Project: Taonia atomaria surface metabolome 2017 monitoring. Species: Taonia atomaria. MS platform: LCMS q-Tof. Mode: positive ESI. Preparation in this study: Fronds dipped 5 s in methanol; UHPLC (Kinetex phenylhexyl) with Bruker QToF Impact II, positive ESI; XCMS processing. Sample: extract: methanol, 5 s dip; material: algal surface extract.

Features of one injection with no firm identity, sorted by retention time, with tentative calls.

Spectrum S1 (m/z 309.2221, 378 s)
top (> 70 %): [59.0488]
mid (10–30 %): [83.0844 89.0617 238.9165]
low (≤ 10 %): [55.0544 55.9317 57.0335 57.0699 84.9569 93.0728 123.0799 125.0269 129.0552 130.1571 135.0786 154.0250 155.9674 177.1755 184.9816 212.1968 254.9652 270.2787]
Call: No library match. No formula scored well. Small ions: 59.0488 C3H7O+, 57.0699 C4H9+, 57.0335 C3H5O+, 55.0544 C4H7+.

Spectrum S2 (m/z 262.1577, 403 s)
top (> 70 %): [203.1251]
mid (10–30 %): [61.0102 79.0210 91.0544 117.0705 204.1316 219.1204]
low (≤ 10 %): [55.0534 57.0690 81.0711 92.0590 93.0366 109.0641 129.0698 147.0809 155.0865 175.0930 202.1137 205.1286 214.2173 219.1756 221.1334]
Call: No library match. No formula scored well. Small ions: 129.0698 C10H9+, 117.0705 C9H9+, 91.0544 C7H7+. Often a marker: 91.0544 (benzyl or tropylium); isomers are possible.

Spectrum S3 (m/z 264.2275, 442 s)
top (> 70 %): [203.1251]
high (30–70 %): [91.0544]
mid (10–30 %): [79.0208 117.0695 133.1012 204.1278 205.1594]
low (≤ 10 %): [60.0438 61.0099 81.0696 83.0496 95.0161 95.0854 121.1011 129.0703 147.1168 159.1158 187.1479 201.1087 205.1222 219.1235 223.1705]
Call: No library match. No formula scored well. Small ions: 60.0438 C2H6NO+.

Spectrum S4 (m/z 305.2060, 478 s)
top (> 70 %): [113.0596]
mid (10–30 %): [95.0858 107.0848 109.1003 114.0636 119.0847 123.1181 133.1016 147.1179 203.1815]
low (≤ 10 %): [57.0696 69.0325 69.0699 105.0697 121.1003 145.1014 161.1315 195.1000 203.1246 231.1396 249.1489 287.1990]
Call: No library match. Tentative formulas, best first: C14H29N2O5+ (score 0.11, explains 60%). Small ions: 145.1014 C11H13+, 133.1016 C10H13+, 121.1003 C9H13+, 109.1003 C8H13+, 107.0848 C8H11+, 105.0697 C8H9+, 95.0858 C7H11+, 69.0699 C5H9+, 57.0696 C4H9+.

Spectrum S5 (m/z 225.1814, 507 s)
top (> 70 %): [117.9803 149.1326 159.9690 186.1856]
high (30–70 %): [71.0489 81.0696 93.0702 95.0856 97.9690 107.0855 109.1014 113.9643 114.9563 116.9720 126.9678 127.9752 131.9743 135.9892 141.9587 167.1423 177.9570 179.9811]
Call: Ion formula probably C12H26NaO2+. Some main peaks are unassigned, so the spectrum may be mixed.

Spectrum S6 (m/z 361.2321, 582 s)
top (> 70 %): [69.0700 [C5H9+]]
high (30–70 %): [81.0699 [C6H9+] 95.0854 [C7H11+] 109.0997 149.1333 [C11H17+] 159.1164 [C12H15+] 173.1324 [C13H17+ (C7H17NaO4 lost)] 209.1163 [C12H17O3+ (C8H17NaO lost)]]
mid (10–30 %): [45.0330 [C2H5O+] 89.0593 93.0692 [C7H9+] 105.0691 [C8H9+] 107.0850 [C8H11+] 119.0860 [C9H11+] 121.1021 123.1168 [C9H15+] 145.1001 [C11H13+] 163.0746 [C10H11O2+ (C10H23NaO2 lost)] 187.1487 [C14H19+ (C6H15NaO4 lost)] 269.2252 319.2248 [C18H32NaO3+ (C2H2O lost)] 321.2408]
Call: Ion formula probably C20H34NaO4+.

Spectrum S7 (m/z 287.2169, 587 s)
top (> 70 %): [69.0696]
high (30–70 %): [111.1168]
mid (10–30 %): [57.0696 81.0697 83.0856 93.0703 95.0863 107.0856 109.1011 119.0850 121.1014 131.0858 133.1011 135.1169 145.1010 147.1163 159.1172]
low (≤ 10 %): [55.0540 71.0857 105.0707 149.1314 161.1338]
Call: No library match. No formula scored well. Small ions: 111.1168 C8H15+, 109.1011 C8H13+, 95.0863 C7H11+, 83.0856 C6H11+, 81.0697 C6H9+, 71.0857 C5H11+, 69.0696 C5H9+, 57.0696 C4H9+, 55.0540 C4H7+.

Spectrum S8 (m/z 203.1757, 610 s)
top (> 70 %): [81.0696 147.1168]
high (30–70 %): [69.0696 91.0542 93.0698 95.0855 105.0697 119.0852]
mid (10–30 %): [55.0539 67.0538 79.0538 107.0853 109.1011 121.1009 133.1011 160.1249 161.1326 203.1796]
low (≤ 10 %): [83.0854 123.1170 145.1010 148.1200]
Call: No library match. No formula scored well. Small ions: 123.1170 C9H15+, 109.1011 C8H13+, 95.0855 C7H11+, 83.0854 C6H11+, 81.0696 C6H9+, 69.0696 C5H9+, 67.0538 C5H7+, 55.0539 C4H7+.
